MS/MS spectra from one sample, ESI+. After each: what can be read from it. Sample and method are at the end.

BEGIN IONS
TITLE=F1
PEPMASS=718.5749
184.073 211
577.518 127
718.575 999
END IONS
Likely the lipid PC O-32:1 (C40H80NO7P, [M+H]+). Retention 6.9 min.
Peak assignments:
184.073: C5H15NO4P+
577.518: C37H69O4+
718.575: C40H81NO7P+ (precursor)

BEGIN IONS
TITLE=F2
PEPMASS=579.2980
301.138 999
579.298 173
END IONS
Best ion formula, uncertain: C32H44NaO8+. This scan alone may not settle the call. Retention 7.0 min.
Peak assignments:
301.138: C16H22NaO4+
579.298: C32H44NaO8+ (precursor)

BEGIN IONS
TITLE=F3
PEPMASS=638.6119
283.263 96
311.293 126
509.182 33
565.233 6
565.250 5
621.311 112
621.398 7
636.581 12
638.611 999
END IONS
Best ion formula, uncertain: C40H80NO4+. Retention 7.0 min.
Peak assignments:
283.263: C18H35O2+
311.293: C20H39O2+
638.611: C40H80NO4+ (precursor)

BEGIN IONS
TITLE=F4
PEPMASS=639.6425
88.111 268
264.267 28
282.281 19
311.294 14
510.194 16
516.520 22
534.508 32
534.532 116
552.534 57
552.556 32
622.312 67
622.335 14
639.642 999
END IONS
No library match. Tentative formulas, best first: C40H83N2O3+ 0.31. By mass alone: 88.111 C5H14N+. Retention 7.2 min.

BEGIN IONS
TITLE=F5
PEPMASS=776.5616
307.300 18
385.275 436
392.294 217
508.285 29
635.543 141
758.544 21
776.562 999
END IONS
A weak lead: PE O-40:7, C45H78NO7P, [M+H]+. Retention 7.2 min.
Peak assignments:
307.300: C21H39O+
385.275: C25H37O3+
635.543: C43H71O3+
758.544: C45H77NO6P+ loss of H2O
776.562: C45H79NO7P+ (precursor)

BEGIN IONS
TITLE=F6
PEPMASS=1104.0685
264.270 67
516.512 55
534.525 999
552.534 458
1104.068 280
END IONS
Best ion formula, uncertain: C70H139N2O6+. Much of the strong signal is not assigned to this ion. Retention 7.3 min.

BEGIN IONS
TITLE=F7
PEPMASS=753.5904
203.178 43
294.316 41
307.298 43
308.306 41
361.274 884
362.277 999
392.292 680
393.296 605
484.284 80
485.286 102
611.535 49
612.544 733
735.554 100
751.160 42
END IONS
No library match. Tentative formulas, best first: C43H82N2O6P+ 0.09. Retention 7.3 min.

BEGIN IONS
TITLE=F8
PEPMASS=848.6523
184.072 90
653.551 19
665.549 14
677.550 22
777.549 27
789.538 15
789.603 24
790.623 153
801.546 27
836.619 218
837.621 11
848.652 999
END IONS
Best ion formula, uncertain: C50H91NO7P+. Retention 7.4 min.
Peak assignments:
184.072: C5H15NO4P+
677.550: C38H78O7P+
848.652: C50H91NO7P+ (precursor)

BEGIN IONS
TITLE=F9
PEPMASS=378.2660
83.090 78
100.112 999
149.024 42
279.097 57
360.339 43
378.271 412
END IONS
Ion C22H36NO4+, likely [M+H]+ of C22H35NO4; structure open. Class: Benzene and substituted derivatives. Retention 7.5 min.
Peak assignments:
100.112: C6H14N+

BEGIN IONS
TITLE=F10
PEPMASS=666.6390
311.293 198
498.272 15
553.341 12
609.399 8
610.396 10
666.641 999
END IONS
Best ion formula, uncertain: C42H84NO4+. Class: Fatty Acyls. Retention 7.6 min.
Ranked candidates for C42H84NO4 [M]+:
dimethylbis[2-(octadecanoyloxy)ethyl]azanium, CCCCCCCCCCCCCCCCCC(=O)OCC[N+](C)(C)CCOC(=O)CCCCCCCCCCCCCCCCC 0.36
none of these 0.64
Peak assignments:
311.293: C20H39O2+
666.641: C42H84NO4+ (precursor)

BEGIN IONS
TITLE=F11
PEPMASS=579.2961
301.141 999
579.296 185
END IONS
Best ion formula, uncertain: C32H44NaO8+. This scan alone may not settle the call. Retention 7.6 min.

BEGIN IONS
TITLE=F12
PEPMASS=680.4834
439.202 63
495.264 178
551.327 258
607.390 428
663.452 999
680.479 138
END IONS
Tentatively Tris(2,4-di-tert-butylphenyl)phosphate, CC(C)(C)c1ccc(OP(=O)(Oc2ccc(C(C)(C)C)cc2C(C)(C)C)Oc2ccc(C(C)(C)C)cc2C(C)(C)C)c(C(C)(C)C)c1 (C42H63O4P, [M+NH4]+). Class: Organic phosphoric acids and derivatives. Retention 7.6 min.
Ranked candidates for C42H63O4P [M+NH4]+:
Tris(2,4-di-tert-butylphenyl)phosphate, CC(C)(C)c1ccc(OP(=O)(Oc2ccc(C(C)(C)C)cc2C(C)(C)C)Oc2ccc(C(C)(C)C)cc2C(C)(C)C)c(C(C)(C)C)c1 0.61
tris(3,5-ditert-butylphenyl) phosphate, CC(C)(C)c1cc(OP(=O)(Oc2cc(C(C)(C)C)cc(C(C)(C)C)c2)Oc2cc(C(C)(C)C)cc(C(C)(C)C)c2)cc(C(C)(C)C)c1 0.04
none of these 0.35
Peak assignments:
439.202: C26H32O4P+
495.264: C30H40O4P+
551.327: C34H48O4P+
607.390: C38H56O4P+ loss of C4H11N
663.452: C42H64O4P+ loss of NH3
680.479: C42H67NO4P+ (precursor)

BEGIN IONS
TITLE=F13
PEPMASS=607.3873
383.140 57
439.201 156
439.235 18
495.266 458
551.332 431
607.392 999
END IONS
Ion C38H56O4P+, likely [M+H]+ of C38H55O4P; structure open. Retention 7.7 min.
Ranked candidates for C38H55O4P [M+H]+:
CC(C)(C)c1ccc(OP(=O)(Oc2ccc(C(C)(C)C)cc2C(C)(C)C)Oc2ccc(C(C)(C)C)cc2C(C)(C)C)cc1 (in silico) 0.16
(2-tert-butylphenyl) bis(2,4-ditert-butylphenyl) phosphate, CC(C)(C)c1ccc(OP(=O)(Oc2ccccc2C(C)(C)C)Oc2ccc(C(C)(C)C)cc2C(C)(C)C)c(C(C)(C)C)c1 0.04
none of these 0.80
Peak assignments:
383.140: C22H24O4P+
439.201: C26H32O4P+
495.266: C30H40O4P+
607.392: C38H56O4P+ (precursor)

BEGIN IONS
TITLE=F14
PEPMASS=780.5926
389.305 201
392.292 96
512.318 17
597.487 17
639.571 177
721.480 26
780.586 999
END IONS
A weak lead: PE O-40:5, C45H82NO7P, [M+H]+. Retention 7.7 min.
Peak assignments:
389.305: C25H41O3+
639.571: C43H75O3+
780.586: C45H83NO7P+ (precursor)

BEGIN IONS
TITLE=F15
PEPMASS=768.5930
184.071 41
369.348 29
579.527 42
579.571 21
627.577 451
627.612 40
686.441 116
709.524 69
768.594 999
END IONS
Best ion formula, uncertain: C44H83NO7P+. Retention 7.7 min.

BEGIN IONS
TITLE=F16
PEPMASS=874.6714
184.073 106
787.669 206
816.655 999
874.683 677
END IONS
Ion C52H93NO7P+, likely [M+H]+ of C52H92NO7P; structure open. Retention 7.7 min.
Peak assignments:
184.073: C5H15NO4P+
787.669: C50H92O4P+ loss of C2HNO3
816.655: C50H91NO5P+ loss of C2H2O2

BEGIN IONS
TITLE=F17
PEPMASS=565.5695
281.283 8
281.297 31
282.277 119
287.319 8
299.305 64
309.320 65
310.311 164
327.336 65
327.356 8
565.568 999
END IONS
[M+H]+ of C36H72N2O2; probably N-[2-(hexadecanoylamino)ethyl]octadecanamide, CCCCCCCCCCCCCCCCCC(=O)NCCNC(=O)CCCCCCCCCCCCCCC or a near isomer. Class: Fatty Acyls. Retention 7.8 min.
Ranked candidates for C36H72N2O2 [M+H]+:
N-[2-(hexadecanoylamino)ethyl]octadecanamide, CCCCCCCCCCCCCCCCCC(=O)NCCNC(=O)CCCCCCCCCCCCCCC 0.73
none of these 0.27
Peak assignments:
281.283: C19H37O+
282.277: C18H36NO+
299.305: C18H39N2O+
310.311: C20H40NO+
327.336: C20H43N2O+
565.568: C36H73N2O2+ (precursor)

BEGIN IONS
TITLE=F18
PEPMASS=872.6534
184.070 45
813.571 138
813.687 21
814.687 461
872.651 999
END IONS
Composition C50H92NNaO7P+; not identified further. Retention 7.8 min.

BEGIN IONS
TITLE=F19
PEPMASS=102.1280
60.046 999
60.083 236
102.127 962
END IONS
Best ion formula, uncertain: C6H16N+. Much of the strong signal is not assigned to this ion. Retention 7.9 min.

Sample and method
Source: Mus musculus
Treatment: control diet
Strain: C57BL/6
Time: 24 weeks of age
Material: plasma
Data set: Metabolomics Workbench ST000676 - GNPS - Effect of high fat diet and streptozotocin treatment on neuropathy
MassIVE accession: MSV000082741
